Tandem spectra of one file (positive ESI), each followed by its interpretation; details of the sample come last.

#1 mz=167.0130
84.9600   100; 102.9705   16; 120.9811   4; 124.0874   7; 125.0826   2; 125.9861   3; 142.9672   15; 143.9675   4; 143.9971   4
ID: Reads as calcium adduct ion (CaC5H7N2O2+). Estimated probability 0.86. tR 269 s.

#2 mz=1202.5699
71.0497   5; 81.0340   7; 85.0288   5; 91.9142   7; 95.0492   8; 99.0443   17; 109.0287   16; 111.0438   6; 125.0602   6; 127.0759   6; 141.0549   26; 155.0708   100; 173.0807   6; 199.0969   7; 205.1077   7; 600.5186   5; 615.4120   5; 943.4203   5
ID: By mass alone: 155.0708 C8H11O3+, 141.0549 C7H9O3+, 127.0759 C7H11O2+, 125.0602 C7H9O2+, 111.0438 C6H7O2+, 109.0287 C6H5O2+, 99.0443 C5H7O2+, 95.0492 C6H7O+, 81.0340 C5H5O+, 71.0497 C4H7O+. tR 292 s.

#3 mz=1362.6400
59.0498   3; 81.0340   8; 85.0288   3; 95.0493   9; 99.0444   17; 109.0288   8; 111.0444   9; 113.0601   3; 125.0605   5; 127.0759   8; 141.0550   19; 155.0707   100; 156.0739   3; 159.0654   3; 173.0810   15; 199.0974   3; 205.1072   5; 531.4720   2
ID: By mass alone: 173.0810 C8H13O4+, 155.0707 C8H11O3+, 141.0550 C7H9O3+, 127.0759 C7H11O2+, 111.0444 C6H7O2+, 109.0288 C6H5O2+, 99.0444 C5H7O2+, 95.0493 C6H7O+, 81.0340 C5H5O+. tR 327 s.

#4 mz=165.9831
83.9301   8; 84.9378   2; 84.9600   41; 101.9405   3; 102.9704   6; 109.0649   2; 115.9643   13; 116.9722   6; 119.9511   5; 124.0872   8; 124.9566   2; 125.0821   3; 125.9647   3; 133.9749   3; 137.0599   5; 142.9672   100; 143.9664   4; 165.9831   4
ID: Likely inorganic or metal-containing ion. Estimated probability 0.80. tR 314 s.

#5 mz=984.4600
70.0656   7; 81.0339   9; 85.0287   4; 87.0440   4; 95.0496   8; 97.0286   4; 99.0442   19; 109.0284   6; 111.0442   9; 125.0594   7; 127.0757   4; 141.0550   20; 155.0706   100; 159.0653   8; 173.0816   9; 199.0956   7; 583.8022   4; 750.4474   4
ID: By mass alone: 173.0816 C8H13O4+, 159.0653 C7H11O4+, 155.0706 C8H11O3+, 141.0550 C7H9O3+, 111.0442 C6H7O2+, 109.0284 C6H5O2+, 99.0442 C5H7O2+, 95.0496 C6H7O+, 81.0339 C5H5O+, 70.0656 C4H8N+. tR 295 s.

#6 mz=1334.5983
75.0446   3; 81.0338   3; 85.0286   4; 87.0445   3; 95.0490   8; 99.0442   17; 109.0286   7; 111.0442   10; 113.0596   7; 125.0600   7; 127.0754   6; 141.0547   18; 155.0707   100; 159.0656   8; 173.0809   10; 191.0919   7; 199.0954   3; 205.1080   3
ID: By mass alone: 159.0656 C7H11O4+, 155.0707 C8H11O3+, 141.0547 C7H9O3+, 127.0754 C7H11O2+, 125.0600 C7H9O2+, 113.0596 C6H9O2+, 111.0442 C6H7O2+, 109.0286 C6H5O2+, 99.0442 C5H7O2+, 95.0490 C6H7O+. tR 318 s.

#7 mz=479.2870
70.0656   100 = C4H8N+; 72.0812   11 = C4H10N+; 267.1342   62 = C13H19N2O4+; 380.2187   7 = C19H30N3O5+ (C5H9NO lost)
ID: Ion formula probably C24H39N4O6+. Estimated probability 0.57. tR 257 s.

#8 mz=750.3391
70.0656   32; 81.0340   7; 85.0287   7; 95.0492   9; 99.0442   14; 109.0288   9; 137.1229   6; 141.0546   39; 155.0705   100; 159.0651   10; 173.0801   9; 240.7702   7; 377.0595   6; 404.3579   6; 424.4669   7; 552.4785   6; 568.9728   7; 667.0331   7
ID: By mass alone: 155.0705 C8H11O3+, 141.0546 C7H9O3+, 109.0288 C6H5O2+, 99.0442 C5H7O2+, 95.0492 C6H7O+, 85.0287 C4H5O2+, 81.0340 C5H5O+, 70.0656 C4H8N+. tR 268 s.

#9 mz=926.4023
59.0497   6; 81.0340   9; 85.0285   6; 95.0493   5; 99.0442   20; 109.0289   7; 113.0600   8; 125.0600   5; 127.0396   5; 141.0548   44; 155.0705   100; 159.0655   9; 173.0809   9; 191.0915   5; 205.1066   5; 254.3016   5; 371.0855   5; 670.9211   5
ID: By mass alone: 159.0655 C7H11O4+, 155.0705 C8H11O3+, 141.0548 C7H9O3+, 127.0396 C6H7O3+, 113.0600 C6H9O2+, 109.0289 C6H5O2+, 99.0442 C5H7O2+, 95.0493 C6H7O+, 85.0285 C4H5O2+, 81.0340 C5H5O+, 59.0497 C3H7O+. tR 316 s.

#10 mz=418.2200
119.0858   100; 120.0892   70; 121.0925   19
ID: Candidate ion formulas, none certain: C19H36N3O3S2+ (score 0.16, explains 79%). By mass alone: 119.0858 C9H11+. tR 334 s.

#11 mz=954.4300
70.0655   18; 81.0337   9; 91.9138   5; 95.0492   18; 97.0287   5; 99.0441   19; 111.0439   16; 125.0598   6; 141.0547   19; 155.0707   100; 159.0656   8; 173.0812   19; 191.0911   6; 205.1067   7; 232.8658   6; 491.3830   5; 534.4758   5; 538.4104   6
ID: By mass alone: 173.0812 C8H13O4+, 159.0656 C7H11O4+, 155.0707 C8H11O3+, 141.0547 C7H9O3+, 125.0598 C7H9O2+, 111.0439 C6H7O2+, 99.0441 C5H7O2+, 95.0492 C6H7O+, 81.0337 C5H5O+, 70.0655 C4H8N+. tR 265 s.

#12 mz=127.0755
53.0392   5 = C4H5+ (C3H6O2 lost); 55.0185   1; 65.0391   2 = C5H5+ (C2H6O2 lost); 67.0547   8 = C5H7+ (C2H4O2 lost); 69.0339   3 = C4H5O+ (C3H6O lost); 71.0496   4 = C4H7O+ (C3H4O lost); 81.0338   15 = C5H5O+ (C2H6O lost); 84.9599   6; 85.0287   3 = C4H5O2+ (C3H6 lost); 85.9635   2; 95.0493   49 = C6H7O+ (CH4O lost); 97.0286   1; 97.0650   12 = C6H9O+ (CH2O lost); 99.0443   2 = C5H7O2+ (C2H4 lost); 102.9704   1; 109.0287   3; 112.0522   3; 127.0756   100 = precursor
ID: C7H11O2+; most likely C7H10O2 as [M+H]+. No structure assigned. Estimated probability 0.75. tR 267 s.

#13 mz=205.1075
52.9690   5; 71.0495   15 = C4H7O+; 75.0445   13 = C3H7O2+; 81.0338   11 = C5H5O+; 84.9602   46; 95.0493   100 = C6H7O+; 99.0444   86 = C5H7O2+; 113.9641   13; 117.9071   6; 125.0598   30 = C7H9O2+ (C2H8O3 lost); 127.0759   13 = C7H11O2+ (C2H6O3 lost); 141.0546   8 = C7H9O3+ (C2H8O2 lost); 148.8992   12; 155.0704   37 = C8H11O3+ (CH6O2 lost); 166.9093   8; 178.0481   7; 186.0897   7
ID: C9H17O5+; most likely C9H16O5 as [M+H]+. No structure assigned. Estimated probability 0.74. tR 256 s.

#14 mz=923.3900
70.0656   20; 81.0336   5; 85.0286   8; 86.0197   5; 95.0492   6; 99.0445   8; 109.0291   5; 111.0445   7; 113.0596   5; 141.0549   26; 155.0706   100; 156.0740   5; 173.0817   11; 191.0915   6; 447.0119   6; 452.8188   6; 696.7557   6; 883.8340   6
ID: By mass alone: 155.0706 C8H11O3+, 141.0549 C7H9O3+, 113.0596 C6H9O2+, 111.0445 C6H7O2+, 109.0291 C6H5O2+, 99.0445 C5H7O2+, 95.0492 C6H7O+, 85.0286 C4H5O2+, 81.0336 C5H5O+, 70.0656 C4H8N+. tR 285 s.

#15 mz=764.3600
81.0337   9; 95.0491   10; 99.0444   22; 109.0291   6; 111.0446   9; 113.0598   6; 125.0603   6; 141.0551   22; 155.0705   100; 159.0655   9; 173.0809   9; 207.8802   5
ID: By mass alone: 159.0655 C7H11O4+, 155.0705 C8H11O3+, 141.0551 C7H9O3+, 125.0603 C7H9O2+, 113.0598 C6H9O2+, 111.0446 C6H7O2+, 109.0291 C6H5O2+, 99.0444 C5H7O2+, 95.0491 C6H7O+, 81.0337 C5H5O+. tR 267 s.

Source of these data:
Species: Homo sapiens
Acquired on: Q Exactive
Sample metadata: time: 19:00 h; extract: 80% methanol; material: saliva
Study: SEED - Saliva Dataset
Keywords: saliva, human, SEED
